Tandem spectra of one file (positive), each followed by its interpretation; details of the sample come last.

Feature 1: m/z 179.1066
Moderate [5-20%]: 79.0549 [C6H7+ loss of C5H8O2]	81.0705 [C6H9+ loss of C5H6O2]	93.0704 [C7H9+ loss of C4H6O2]	107.0859 [C8H11+ loss of C3H4O2]	135.0806 [C9H11O+ loss of C2H4O]	135.1169 [C10H15+ loss of CO2]. Major [above 20% of base peak]: 116.9722	121.1014 [C9H13+ loss of C2H2O2]	123.0807 [C8H11O+ loss of C3H4O]	139.9879.
-> Composition C11H15O2+; not identified further. RT 10.2 min.

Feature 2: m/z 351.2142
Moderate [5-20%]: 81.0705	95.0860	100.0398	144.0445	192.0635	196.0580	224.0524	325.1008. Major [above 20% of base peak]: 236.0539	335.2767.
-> Ion formula probably C18H32NaO5+. The call may need more than this one scan. Some main peaks are unassigned, so the spectrum may be mixed. RT 10.2 min.

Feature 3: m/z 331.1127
Major [above 20% of base peak]: 84.0450 [C4H6NO+]	96.0449 [C5H6NO+]	102.0554 [C4H8NO2+]	114.0553 [C5H8NO2+]	130.0500 [C5H8NO3+]	142.0500 [C6H8NO3+ loss of C7H11NO5]	148.0605 [C5H10NO4+ loss of C8H9NO4]	156.0655 [C7H10NO3+ loss of C6H9NO5]	160.0605 [C6H10NO4+ loss of C7H9NO4]	289.1029 [C11H17N2O7+ loss of C2H2O].
-> C13H19N2O8+; most likely C13H18N2O8 as [M+H]+. No structure assigned. Likely class: Carboxylic acids and derivatives. RT 10.2 min.

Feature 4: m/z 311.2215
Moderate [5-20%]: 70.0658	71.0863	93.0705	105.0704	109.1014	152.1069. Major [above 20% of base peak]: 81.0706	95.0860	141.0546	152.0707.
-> Low-mass fragments fit 141.0546 C7H9O3+, 109.1014 C8H13+, 105.0704 C8H9+, 95.0860 C7H11+, 93.0705 C7H9+. No confident formula. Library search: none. RT 10.2 min.

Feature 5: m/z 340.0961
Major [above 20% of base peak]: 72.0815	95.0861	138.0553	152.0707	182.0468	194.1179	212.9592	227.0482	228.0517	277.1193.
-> Low-mass fragments fit 152.0707 C8H10NO2+, 138.0553 C7H8NO2+, 95.0861 C7H11+. No confident formula. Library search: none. RT 10.3 min.

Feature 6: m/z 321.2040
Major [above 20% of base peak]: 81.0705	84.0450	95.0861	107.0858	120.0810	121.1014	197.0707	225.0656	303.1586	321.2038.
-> Low-mass fragments fit 121.1014 C9H13+, 120.0810 C8H10N+, 107.0858 C8H11+, 95.0861 C7H11+, 84.0450 C4H6NO+, 81.0705 C6H9+. Often a marker: 120.0810 (phenylalanine immonium), 84.0450 (glutamate or glutamine fragment); isomers are possible. No confident formula. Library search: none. RT 10.3 min.

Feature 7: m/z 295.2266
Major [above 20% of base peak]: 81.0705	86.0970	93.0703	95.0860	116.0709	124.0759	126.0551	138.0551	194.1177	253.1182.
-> Low-mass fragments fit 95.0860 C7H11+, 93.0703 C7H9+, 86.0970 C5H12N+, 81.0705 C6H9+. Often a marker: 86.0970 (leucine or isoleucine immonium); isomers are possible. No confident formula. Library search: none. RT 10.5 min.

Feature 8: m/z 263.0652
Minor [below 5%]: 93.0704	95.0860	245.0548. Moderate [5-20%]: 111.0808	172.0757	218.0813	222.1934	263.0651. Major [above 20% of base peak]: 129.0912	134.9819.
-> Low-mass fragments fit 111.0808 C7H11O+. Ranked ion formulas (unconfirmed): C8H17NaO6P+ (score 0.23, explains 66%). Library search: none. RT 10.5 min.

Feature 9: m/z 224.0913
Minor [below 5%]: 91.0548	103.0546	117.0576	130.0653	131.0495	155.9746. Moderate [5-20%]: 105.0703 [C8H9+ loss of C3H5NO4]	224.0921 [C11H14NO4+ precursor]. Major [above 20% of base peak]: 132.0809 [C9H10N+ loss of C2H4O4]	178.0863 [C10H12NO2+ loss of CH2O2].
-> Tentatively 2-(carboxymethylamino)-3-phenylpropanoic acid, O=C(O)CNC(Cc1ccccc1)C(=O)O (C11H13NO4, [M+H]+). Likely class: Carboxylic acids and derivatives. RT 10.5 min.
Structure candidates for C11H13NO4 [M+H]+, most likely first: 2-(carboxymethylamino)-3-phenylpropanoic acid, O=C(O)CNC(Cc1ccccc1)C(=O)O: 0.52 | none of these: 0.48

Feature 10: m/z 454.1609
Minor [below 5%]: 70.0659	86.0970	261.1213. Moderate [5-20%]: 226.0143	244.0248	357.1087 [C13H22N2NaO6S+ loss of C5H7NO]. Major [above 20% of base peak]: 138.0526 [C5H9NNaO2+]	154.0838 [C6H13NNaO2+]	251.1366 [C11H20N2NaO3+]	454.1611 [C18H29N3NaO7S+ precursor].
-> C18H29N3NaO7S+; most likely C18H29N3O7S as [M+Na]+. No structure assigned. RT 10.5 min.

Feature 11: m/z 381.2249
Moderate [5-20%]: 81.0705 [C6H9+]	93.0703 [C7H9+]	95.0860 [C7H11+]	107.0859 [C8H11+]	119.0859 [C9H11+]	129.0161 [C3H6NaO4+]	227.0892 [C9H16NaO5+ loss of C10H18O]	319.2253 [C18H32NaO3+ loss of CH2O3]. Major [above 20% of base peak]: 275.1982 [C16H28NaO2+ loss of C3H6O4]	381.2259 [C19H34NaO6+ precursor].
-> C19H34NaO6+; most likely C19H34O6 as [M+Na]+. No structure assigned. RT 10.6 min.

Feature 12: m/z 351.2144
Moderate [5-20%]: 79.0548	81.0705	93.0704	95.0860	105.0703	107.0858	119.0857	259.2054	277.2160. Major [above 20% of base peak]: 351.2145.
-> Low-mass fragments fit 119.0857 C9H11+, 107.0858 C8H11+, 105.0703 C8H9+, 95.0860 C7H11+, 93.0704 C7H9+, 81.0705 C6H9+, 79.0548 C6H7+. Ranked ion formulas (unconfirmed): C18H32NaO5+ (score 0.45, explains 96%). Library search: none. RT 10.6 min.

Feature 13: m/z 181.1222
Moderate [5-20%]: 81.0705 [C6H9+ loss of C5H8O2]. Major [above 20% of base peak]: 79.0549 [C6H7+ loss of C5H10O2]	93.0704 [C7H9+ loss of C4H8O2]	95.0860 [C7H11+ loss of C4H6O2]	107.0860 [C8H11+ loss of C3H6O2]	116.9723	121.1014 [C9H13+ loss of C2H4O2]	135.1169 [C10H15+ loss of CH2O2]	139.9880	163.1117 [C11H15O+ loss of H2O].
-> C11H17O2+; most likely C11H16O2 as [M+H]+. No structure assigned. RT 10.6 min.

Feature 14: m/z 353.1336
Moderate [5-20%]: 159.0917 [C10H11N2+ loss of C6H10O7]	173.1074 [C11H13N2+ loss of C5H8O7]	189.1024 [C11H13N2O+ loss of C5H8O6]	353.1349 [C16H21N2O7+ precursor]. Major [above 20% of base peak]: 147.0916 [C9H11N2+]	175.0867 [C10H11N2O+ loss of C6H10O6]	236.0529	255.0418	291.1339 [C15H19N2O4+ loss of CH2O3]	309.1444 [C15H21N2O5+ loss of CO2].
-> [M+H]+ of C16H20N2O7, probably Cc1cc2nc(C(=O)O)c(=O)n(CC(O)C(O)C(O)CO)c2cc1C. RT 10.6 min.
Structure candidates for C16H20N2O7 [M+H]+, most likely first: Cc1cc2nc(C(=O)O)c(=O)n(CC(O)C(O)C(O)CO)c2cc1C: 0.74 | Cc1cc2[nH]c(=O)c(C(=O)O)nc2c(CC(O)C(O)C(O)CO)c1C: 0.03 | none of these: 0.23

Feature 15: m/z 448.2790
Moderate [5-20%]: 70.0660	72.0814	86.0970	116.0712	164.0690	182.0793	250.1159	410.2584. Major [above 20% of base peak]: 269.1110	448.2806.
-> Low-mass fragments fit 116.0712 C5H10NO2+, 86.0970 C5H12N+, 72.0814 C4H10N+. Often a marker: 86.0970 (leucine or isoleucine immonium); isomers are possible. No confident formula. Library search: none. RT 10.6 min.

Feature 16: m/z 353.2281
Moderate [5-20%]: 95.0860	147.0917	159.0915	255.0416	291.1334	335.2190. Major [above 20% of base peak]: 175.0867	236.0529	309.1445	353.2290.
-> Neutral losses: H2O to 335.2190. Low-mass fragments fit 147.0917 C9H11N2+, 95.0860 C7H11+. No confident formula. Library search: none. RT 10.7 min.

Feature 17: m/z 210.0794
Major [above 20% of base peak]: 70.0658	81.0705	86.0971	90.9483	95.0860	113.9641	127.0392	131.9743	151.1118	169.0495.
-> Ion formula probably C7H16NO4S+. The call may need more than this one scan. RT 10.7 min.

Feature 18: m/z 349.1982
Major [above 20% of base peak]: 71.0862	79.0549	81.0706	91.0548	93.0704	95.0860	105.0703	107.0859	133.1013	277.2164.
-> Low-mass fragments fit 133.1013 C10H13+, 107.0859 C8H11+, 105.0703 C8H9+, 95.0860 C7H11+, 93.0704 C7H9+, 91.0548 C7H7+, 81.0706 C6H9+, 79.0549 C6H7+. Often a marker: 91.0548 (benzyl or tropylium); isomers are possible. Ranked ion formulas (unconfirmed): C18H30NaO5+ (score 0.11, explains 90%). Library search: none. RT 10.7 min.

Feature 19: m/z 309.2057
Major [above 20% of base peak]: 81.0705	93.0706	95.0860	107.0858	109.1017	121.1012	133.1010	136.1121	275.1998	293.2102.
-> Low-mass fragments fit 136.1121 C9H14N+, 133.1010 C10H13+, 121.1012 C9H13+, 109.1017 C8H13+, 107.0858 C8H11+, 95.0860 C7H11+, 93.0706 C7H9+, 81.0705 C6H9+. No confident formula. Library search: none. RT 10.7 min.

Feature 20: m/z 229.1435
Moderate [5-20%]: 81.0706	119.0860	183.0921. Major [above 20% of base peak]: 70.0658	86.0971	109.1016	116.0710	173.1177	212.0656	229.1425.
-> Low-mass fragments fit 173.1177 C9H17O3+, 109.1016 C8H13+, 86.0971 C5H12N+, 81.0706 C6H9+. Often a marker: 86.0971 (leucine or isoleucine immonium); isomers are possible. No confident formula. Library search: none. RT 10.8 min.

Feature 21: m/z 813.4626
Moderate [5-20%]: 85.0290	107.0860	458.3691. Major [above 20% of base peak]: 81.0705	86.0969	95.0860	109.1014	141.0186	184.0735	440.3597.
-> Low-mass fragments fit 141.0186 C6H5O4+, 109.1014 C8H13+, 107.0860 C8H11+, 95.0860 C7H11+, 86.0969 C5H12N+, 85.0290 C4H5O2+, 81.0705 C6H9+. No confident formula. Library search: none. RT 10.8 min.

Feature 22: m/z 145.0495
Moderate [5-20%]: 71.0498 [C4H7O+ loss of C2H2O3]	81.0341 [C5H5O+ loss of CH2O2 + H2O]	83.0134 [C4H3O2+ loss of C2H6O2]	85.0290 [C4H5O2+ loss of C2H4O2]	105.0704	117.0702	127.0392 [C6H7O3+ loss of H2O]	145.0498 [C6H9O4+ precursor]. Major [above 20% of base peak]: 99.0446 [C5H7O2+ loss of CH2O2]	121.9664.
-> Composition C6H9O4+; not identified further. RT 10.9 min.

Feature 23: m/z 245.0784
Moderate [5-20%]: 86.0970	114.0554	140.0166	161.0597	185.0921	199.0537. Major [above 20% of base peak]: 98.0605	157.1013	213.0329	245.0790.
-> Low-mass fragments fit 114.0554 C5H8NO2+, 98.0605 C5H8NO+, 86.0970 C5H12N+. Often a marker: 86.0970 (leucine or isoleucine immonium); isomers are possible. No confident formula. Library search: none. RT 10.9 min.

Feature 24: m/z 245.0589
Moderate [5-20%]: 86.0970	140.0166 [C6H6NOS+ loss of C3H7NO3]	144.0657 [C6H10NO3+ loss of C3H3NOS]	185.0924 [C8H13N2O3+ loss of COS]	186.0220 [C7H8NO3S+ loss of C2H5NO]	199.0537 [C8H11N2O2S+ loss of CH2O2]. Major [above 20% of base peak]: 98.0605 [C5H8NO+ loss of C4H5NO3S]	157.1013	213.0329 [C8H9N2O3S+ loss of CH4O]	245.0598 [C9H13N2O4S+ precursor].
-> Ion formula probably C9H13N2O4S+. RT 10.9 min.

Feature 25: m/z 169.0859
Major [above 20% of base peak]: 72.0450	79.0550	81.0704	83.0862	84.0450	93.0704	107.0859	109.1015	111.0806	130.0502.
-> Neutral losses: C3H2O3 to 83.0862. Low-mass fragments fit 111.0806 C7H11O+, 109.1015 C8H13+, 107.0859 C8H11+, 93.0704 C7H9+, 83.0862 C6H11+, 81.0704 C6H9+. No confident formula. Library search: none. RT 11.0 min.

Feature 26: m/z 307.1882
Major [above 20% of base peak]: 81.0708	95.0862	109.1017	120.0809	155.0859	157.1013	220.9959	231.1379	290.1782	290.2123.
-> Low-mass fragments fit 120.0809 C8H10N+, 109.1017 C8H13+, 95.0862 C7H11+. Often a marker: 120.0809 (phenylalanine immonium); isomers are possible. No confident formula. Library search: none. RT 11.0 min.

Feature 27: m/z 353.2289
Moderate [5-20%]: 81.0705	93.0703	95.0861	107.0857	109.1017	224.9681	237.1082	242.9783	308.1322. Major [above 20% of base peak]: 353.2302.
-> Low-mass fragments fit 109.1017 C8H13+, 107.0857 C8H11+, 95.0861 C7H11+, 93.0703 C7H9+, 81.0705 C6H9+. No confident formula. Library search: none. RT 11.0 min.

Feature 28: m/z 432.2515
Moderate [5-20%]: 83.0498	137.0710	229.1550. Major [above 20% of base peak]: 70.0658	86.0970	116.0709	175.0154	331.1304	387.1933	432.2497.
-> Neutral losses: C2H7N to 387.1933. Low-mass fragments fit 137.0710 C7H9N2O+, 116.0709 C5H10NO2+, 86.0970 C5H12N+, 83.0498 C5H7O+. Often a marker: 86.0970 (leucine or isoleucine immonium); isomers are possible. No confident formula. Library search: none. RT 11.1 min.

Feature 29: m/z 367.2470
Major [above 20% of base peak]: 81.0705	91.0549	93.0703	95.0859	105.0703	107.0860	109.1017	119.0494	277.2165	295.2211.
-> Low-mass fragments fit 109.1017 C8H13+, 107.0860 C8H11+, 105.0703 C8H9+, 95.0859 C7H11+, 93.0703 C7H9+, 91.0549 C7H7+, 81.0705 C6H9+. Often a marker: 91.0549 (benzyl or tropylium); isomers are possible. No confident formula. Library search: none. RT 11.1 min.

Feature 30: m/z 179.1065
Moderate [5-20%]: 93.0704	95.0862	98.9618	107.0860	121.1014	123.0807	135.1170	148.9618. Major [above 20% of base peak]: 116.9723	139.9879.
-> Composition C11H15O2+; not identified further. Some main peaks are unassigned, so the spectrum may be mixed. RT 11.1 min.

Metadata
Organism: Streptomyces clavuligerus
Study design: Streptomyces clavuligerus wild type and strains overexpressing frr, rpsL or rpsL variants (K88E, L90K, R94G) were grown on solid media and extracted with methanol or ethyl acetate. Untargeted LC-MS/MS and molecular networking were used to find specialized metabolites, including ones from silent gene clusters.
Sample: strain: ATCC 27064
Dataset: Streptomyces clavuligerus Lab
Keywords: Specialized metabolites
